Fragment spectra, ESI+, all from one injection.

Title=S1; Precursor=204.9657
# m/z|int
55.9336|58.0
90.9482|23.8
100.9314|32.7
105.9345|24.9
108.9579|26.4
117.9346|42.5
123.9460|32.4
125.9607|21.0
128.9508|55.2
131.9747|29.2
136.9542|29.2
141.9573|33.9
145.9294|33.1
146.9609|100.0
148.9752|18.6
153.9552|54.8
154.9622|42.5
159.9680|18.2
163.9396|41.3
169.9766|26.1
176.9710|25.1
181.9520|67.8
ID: Likely inorganic or metal-containing ion. Estimated probability 0.80. RT = 4.2 min

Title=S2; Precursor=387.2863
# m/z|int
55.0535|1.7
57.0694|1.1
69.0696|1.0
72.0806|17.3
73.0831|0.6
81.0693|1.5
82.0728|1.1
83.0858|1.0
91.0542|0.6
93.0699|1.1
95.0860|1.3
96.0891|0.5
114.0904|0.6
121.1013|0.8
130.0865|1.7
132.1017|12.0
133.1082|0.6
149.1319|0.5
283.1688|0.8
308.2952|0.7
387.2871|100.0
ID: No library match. Formula: undetermined. By mass alone: 130.0865 C6H12NO2+, 95.0860 C7H11+, 93.0699 C7H9+, 83.0858 C6H11+, 81.0693 C6H9+, 72.0806 C4H10N+, 69.0696 C5H9+, 57.0694 C4H9+, 55.0535 C4H7+. RT = 10.2 min

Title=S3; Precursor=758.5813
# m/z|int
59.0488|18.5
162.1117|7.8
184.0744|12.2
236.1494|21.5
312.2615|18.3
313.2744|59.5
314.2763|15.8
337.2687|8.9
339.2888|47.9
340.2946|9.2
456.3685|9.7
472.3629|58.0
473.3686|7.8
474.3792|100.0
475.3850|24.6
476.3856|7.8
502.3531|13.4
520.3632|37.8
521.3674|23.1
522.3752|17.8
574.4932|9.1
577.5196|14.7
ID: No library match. Formula: undetermined. By mass alone: 59.0488 C3H7O+. RT = 11.7 min

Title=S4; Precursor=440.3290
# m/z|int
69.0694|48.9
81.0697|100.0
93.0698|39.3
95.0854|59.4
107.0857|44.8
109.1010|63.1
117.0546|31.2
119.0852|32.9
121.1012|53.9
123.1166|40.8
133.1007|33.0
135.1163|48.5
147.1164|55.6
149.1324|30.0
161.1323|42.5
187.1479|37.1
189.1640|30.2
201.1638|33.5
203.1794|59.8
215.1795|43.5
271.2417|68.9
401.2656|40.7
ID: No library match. Ranked ion formulas (unconfirmed): C32H42N+ (91% of fragment height). By mass alone: 161.1323 C12H17+, 149.1324 C11H17+, 147.1164 C11H15+, 135.1163 C10H15+, 133.1007 C10H13+, 123.1166 C9H15+, 121.1012 C9H13+, 119.0852 C9H11+, 117.0546 C5H9O3+, 109.1010 C8H13+, 107.0857 C8H11+, 95.0854 C7H11+, 93.0698 C7H9+, 81.0697 C6H9+, 69.0694 C5H9+. RT = 9.4 min

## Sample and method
Organism: Taonia atomaria
MS platform: LCMS q-Tof
Preparation in this study: Fronds dipped 5 s in methanol; UHPLC (Kinetex phenylhexyl) with Bruker QToF Impact II, positive ESI; XCMS processing.
Sample metadata: material: algal surface extract; extract: methanol, 5 s dip
Data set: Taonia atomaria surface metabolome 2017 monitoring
